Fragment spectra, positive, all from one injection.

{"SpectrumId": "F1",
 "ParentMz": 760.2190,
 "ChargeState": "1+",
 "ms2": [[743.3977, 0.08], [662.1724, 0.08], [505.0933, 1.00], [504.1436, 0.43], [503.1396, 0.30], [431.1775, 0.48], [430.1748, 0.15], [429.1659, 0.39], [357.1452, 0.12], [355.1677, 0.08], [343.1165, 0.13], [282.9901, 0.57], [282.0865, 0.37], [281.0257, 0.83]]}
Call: Reads as siloxane background ion. A better scan would help confirm this. Estimated probability 0.93. It comes off at 154 s.

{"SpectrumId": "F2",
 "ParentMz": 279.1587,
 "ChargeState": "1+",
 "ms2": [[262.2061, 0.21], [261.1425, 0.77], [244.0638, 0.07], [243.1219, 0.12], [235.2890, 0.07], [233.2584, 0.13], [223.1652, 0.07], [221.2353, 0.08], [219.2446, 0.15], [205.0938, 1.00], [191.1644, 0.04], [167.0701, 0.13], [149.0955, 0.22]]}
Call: Assigned ions: 167.0701 C9H11O3+, 149.0955 C10H13O+. Tentative composition C16H23O4+. Much of the strong signal is not assigned to this ion. It comes off at 156 s.

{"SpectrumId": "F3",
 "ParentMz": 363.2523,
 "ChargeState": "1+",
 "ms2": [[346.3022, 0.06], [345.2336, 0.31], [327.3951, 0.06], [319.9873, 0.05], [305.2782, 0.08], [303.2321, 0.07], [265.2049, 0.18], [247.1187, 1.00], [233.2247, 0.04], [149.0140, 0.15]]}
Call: The ion is C22H35O4+. A better scan would help confirm this. Much of the strong signal is not assigned to this ion. It comes off at 87 s.

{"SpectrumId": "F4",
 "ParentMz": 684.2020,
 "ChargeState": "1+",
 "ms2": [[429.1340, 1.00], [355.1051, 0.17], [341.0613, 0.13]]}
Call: Reads as siloxane background ion. A better scan would help confirm this. Estimated probability 0.93. It comes off at 141 s.

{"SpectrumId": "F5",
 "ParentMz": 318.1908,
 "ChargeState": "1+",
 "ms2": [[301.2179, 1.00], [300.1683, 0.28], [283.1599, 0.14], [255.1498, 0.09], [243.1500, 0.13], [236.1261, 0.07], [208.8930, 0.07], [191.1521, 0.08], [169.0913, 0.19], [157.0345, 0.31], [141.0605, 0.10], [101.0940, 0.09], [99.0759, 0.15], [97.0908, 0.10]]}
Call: Tentative composition C15H28NO6+. A better scan would help confirm this. Much of the strong signal is not assigned to this ion. It comes off at 105 s.

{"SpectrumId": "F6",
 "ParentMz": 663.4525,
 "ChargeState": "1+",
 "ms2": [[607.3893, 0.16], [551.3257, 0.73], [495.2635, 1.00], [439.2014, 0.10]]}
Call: Losses from the precursor: C4H8 to 607.3893. Peaks explained: 607.3893 C38H56O4P+, 551.3257 C34H48O4P+, 495.2635 C30H40O4P+, 439.2014 C26H32O4P+. [M+H]+ of C42H63O4P; probably Tris(2,4-di-tert-butylphenyl)phosphate, CC(C)(C)c1ccc(OP(=O)(Oc2ccc(C(C)(C)C)cc2C(C)(C)C)Oc2ccc(C(C)(C)C)cc2C(C)(C)C)c(C(C)(C)C)c1 or a near isomer. Class: Organic phosphoric acids and derivatives. Estimated probability 0.75. It comes off at 91 s.
Structure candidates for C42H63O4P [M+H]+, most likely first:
Tris(2,4-di-tert-butylphenyl)phosphate, CC(C)(C)c1ccc(OP(=O)(Oc2ccc(C(C)(C)C)cc2C(C)(C)C)Oc2ccc(C(C)(C)C)cc2C(C)(C)C)c(C(C)(C)C)c1 40%
tris(3,5-ditert-butylphenyl) phosphate, CC(C)(C)c1cc(OP(=O)(Oc2cc(C(C)(C)C)cc(C(C)(C)C)c2)Oc2cc(C(C)(C)C)cc(C(C)(C)C)c2)cc(C(C)(C)C)c1 4%
other 56%

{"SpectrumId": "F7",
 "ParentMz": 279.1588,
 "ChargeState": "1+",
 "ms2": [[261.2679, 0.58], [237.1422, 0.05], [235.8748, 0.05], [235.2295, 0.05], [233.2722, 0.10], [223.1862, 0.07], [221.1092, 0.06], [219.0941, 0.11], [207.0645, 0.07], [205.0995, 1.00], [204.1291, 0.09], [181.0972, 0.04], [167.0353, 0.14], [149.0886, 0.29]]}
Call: The ion is C16H23O4+. A better scan would help confirm this. It comes off at 89 s.

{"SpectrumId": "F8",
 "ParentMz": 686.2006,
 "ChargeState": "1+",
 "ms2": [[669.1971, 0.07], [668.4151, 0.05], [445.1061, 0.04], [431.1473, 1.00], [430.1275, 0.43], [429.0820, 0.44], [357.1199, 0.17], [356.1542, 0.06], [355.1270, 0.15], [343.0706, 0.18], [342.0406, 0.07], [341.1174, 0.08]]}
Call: Reads as siloxane background ion. A better scan would help confirm this. Estimated probability 0.93. It comes off at 153 s.

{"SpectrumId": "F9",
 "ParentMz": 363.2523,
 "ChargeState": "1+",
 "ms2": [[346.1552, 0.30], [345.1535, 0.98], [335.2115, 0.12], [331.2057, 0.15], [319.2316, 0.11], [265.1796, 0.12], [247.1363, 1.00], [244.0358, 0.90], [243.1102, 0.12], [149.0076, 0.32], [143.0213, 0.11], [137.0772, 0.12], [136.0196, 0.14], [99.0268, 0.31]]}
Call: Tentative composition C22H35O4+. Much of the strong signal is not assigned to this ion. It comes off at 157 s.

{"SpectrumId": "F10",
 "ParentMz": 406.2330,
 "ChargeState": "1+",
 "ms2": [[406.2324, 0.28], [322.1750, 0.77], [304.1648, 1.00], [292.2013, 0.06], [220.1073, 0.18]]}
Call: Ranked ion formulas (unconfirmed): C21H32N3O5+ (score 0.58, explains 100%). Top candidate: [M+H]+ of C21H31N3O5. It comes off at 167 s.

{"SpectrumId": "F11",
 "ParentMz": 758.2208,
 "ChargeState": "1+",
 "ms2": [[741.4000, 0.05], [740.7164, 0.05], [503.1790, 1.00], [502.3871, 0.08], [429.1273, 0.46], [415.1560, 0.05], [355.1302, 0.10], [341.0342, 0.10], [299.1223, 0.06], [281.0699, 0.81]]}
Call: Reads as siloxane background ion. A better scan would help confirm this. Estimated probability 0.93. It comes off at 136 s.

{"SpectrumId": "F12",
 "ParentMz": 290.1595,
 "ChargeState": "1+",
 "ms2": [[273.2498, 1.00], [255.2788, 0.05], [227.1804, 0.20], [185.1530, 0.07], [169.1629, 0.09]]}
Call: The ion is C13H24NO6+. A better scan would help confirm this. Much of the strong signal is not assigned to this ion. It comes off at 111 s.

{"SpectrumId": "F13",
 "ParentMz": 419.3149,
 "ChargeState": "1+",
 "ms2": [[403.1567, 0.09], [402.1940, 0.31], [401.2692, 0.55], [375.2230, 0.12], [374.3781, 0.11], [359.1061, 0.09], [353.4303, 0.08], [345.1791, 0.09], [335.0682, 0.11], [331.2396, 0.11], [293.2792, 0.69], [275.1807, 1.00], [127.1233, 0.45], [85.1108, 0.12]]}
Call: Tentative composition C26H43O4+. A better scan would help confirm this. Much of the strong signal is not assigned to this ion. It comes off at 113 s.

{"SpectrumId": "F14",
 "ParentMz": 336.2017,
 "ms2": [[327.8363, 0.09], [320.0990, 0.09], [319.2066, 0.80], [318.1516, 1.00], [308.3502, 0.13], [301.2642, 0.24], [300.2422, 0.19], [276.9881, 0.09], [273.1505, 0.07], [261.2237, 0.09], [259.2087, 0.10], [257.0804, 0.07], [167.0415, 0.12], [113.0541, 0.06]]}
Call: Tentative composition C15H30NO7+. This ion alone may not settle the call. Much of the strong signal is not assigned to this ion. It comes off at 148 s.

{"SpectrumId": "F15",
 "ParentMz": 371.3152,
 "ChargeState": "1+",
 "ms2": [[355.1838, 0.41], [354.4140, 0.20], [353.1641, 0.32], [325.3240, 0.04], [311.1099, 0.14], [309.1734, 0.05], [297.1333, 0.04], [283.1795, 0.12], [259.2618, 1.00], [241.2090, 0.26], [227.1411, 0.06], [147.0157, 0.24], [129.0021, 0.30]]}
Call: Tentative composition C22H43O4+. Much of the strong signal is not assigned to this ion. It comes off at 137 s.

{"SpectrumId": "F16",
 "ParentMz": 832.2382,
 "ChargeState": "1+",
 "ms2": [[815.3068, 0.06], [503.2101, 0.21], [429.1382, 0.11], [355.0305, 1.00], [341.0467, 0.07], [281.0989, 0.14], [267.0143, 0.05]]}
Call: Reads as siloxane background ion. A better scan would help confirm this. Estimated probability 0.93. It comes off at 101 s.

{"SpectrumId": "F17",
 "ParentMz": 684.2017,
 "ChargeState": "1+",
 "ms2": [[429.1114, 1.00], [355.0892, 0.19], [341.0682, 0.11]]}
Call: Reads as siloxane background ion. A better scan would help confirm this. Estimated probability 0.93. It comes off at 76 s.

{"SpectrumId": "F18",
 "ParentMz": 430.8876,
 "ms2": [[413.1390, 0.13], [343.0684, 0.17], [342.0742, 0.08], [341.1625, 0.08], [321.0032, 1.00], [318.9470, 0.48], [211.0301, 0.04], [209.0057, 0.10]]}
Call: Reads as inorganic or metal-containing ion. A better scan would help confirm this. Estimated probability 0.78. It comes off at 96 s.

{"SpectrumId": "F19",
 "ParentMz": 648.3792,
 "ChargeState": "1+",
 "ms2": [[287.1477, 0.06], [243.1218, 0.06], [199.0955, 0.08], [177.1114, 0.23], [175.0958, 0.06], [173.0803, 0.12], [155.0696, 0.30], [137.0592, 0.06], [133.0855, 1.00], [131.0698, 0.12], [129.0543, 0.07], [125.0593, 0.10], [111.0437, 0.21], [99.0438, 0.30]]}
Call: Fragment formulas: 177.1114 C8H17O4+, 155.0696 C8H11O3+, 133.0855 C6H13O3+, 99.0438 C5H7O2+. Ion C28H58NO15+, likely [M+NH4]+ of C28H54O15; structure open. Estimated probability 0.78. It comes off at 172 s.

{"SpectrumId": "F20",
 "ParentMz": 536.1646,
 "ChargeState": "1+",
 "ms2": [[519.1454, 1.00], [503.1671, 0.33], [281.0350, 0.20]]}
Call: Reads as siloxane background ion. A better scan would help confirm this. Estimated probability 0.93. It comes off at 132 s.

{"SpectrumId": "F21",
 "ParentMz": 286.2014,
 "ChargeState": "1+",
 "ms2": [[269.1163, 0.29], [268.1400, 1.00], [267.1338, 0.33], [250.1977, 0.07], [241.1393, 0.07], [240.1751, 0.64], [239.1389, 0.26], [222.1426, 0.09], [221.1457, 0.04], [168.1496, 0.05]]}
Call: Tentative composition C15H28NO4+. A better scan would help confirm this. Much of the strong signal is not assigned to this ion. It comes off at 170 s.

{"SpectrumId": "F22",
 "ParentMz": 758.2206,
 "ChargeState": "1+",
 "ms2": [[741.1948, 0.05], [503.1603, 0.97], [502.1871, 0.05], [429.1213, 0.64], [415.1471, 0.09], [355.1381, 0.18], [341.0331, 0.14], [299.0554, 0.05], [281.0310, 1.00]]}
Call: Reads as siloxane background ion. A better scan would help confirm this. Estimated probability 0.93. It comes off at 71 s.

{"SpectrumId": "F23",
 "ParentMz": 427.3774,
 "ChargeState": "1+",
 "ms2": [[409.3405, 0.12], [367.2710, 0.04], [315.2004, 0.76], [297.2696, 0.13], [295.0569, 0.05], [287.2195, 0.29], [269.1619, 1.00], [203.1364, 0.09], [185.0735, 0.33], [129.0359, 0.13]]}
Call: Tentative composition C26H51O4+. A better scan would help confirm this. Much of the strong signal is not assigned to this ion. It comes off at 95 s.

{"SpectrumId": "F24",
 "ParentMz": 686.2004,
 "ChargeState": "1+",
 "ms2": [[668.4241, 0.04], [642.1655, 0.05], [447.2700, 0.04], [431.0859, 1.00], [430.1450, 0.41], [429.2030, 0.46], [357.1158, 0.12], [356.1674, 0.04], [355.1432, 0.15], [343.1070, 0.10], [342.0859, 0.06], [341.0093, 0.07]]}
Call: Reads as siloxane background ion. A better scan would help confirm this. Estimated probability 0.93. It comes off at 88 s.

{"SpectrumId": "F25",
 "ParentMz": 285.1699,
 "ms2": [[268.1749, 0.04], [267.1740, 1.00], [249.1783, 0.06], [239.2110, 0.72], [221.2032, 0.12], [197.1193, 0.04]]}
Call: The ion is C15H25O5+. A better scan would help confirm this. Much of the strong signal is not assigned to this ion. It comes off at 171 s.

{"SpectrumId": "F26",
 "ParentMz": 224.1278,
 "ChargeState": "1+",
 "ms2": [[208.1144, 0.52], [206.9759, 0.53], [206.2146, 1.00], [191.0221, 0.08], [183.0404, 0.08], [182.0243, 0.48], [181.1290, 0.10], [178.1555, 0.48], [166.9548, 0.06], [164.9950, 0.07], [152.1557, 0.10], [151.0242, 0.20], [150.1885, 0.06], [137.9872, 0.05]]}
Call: Tentative composition C12H18NO3+. A better scan would help confirm this. Much of the strong signal is not assigned to this ion. It comes off at 108 s.

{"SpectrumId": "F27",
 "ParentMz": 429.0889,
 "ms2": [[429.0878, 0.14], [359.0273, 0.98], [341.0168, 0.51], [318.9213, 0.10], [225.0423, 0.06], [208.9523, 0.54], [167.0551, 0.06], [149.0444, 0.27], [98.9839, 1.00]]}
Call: Reads as siloxane background ion. Estimated probability 0.95. It comes off at 123 s.

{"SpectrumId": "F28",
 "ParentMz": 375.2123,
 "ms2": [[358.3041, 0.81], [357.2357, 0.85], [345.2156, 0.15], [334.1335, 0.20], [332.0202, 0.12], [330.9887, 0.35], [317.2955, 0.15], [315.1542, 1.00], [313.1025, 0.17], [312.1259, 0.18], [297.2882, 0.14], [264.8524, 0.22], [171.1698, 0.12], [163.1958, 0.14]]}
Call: Tentative composition C20H32NaO5+. A better scan would help confirm this. Much of the strong signal is not assigned to this ion. It comes off at 99 s.

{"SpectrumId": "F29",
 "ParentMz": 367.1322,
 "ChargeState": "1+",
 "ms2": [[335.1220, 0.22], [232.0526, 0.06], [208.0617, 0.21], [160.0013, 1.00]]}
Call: Tentatively COC(=O)C(NC(=O)Cc1ccccc1)C1NC(C(=O)O)C(C)(C)S1 (C17H22N2O5S, [M+H]+). A better scan would help confirm this. Estimated probability 0.67. It comes off at 159 s.
Structure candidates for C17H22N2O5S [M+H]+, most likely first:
COC(=O)C(NC(=O)Cc1ccccc1)C1NC(C(=O)O)C(C)(C)S1 67%
other 33%

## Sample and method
Sample origin: Homo sapiens
Acquired on: LTQ Orbitrap Velos
Study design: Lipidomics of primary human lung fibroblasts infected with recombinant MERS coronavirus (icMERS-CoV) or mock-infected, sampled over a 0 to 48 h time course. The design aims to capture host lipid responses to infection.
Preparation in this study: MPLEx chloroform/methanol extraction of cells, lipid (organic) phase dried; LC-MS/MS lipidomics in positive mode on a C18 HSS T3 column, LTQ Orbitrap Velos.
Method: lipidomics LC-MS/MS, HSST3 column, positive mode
Treatment: mock infection (control)
Time: 0 h
Material: primary lung fibroblasts
Dataset: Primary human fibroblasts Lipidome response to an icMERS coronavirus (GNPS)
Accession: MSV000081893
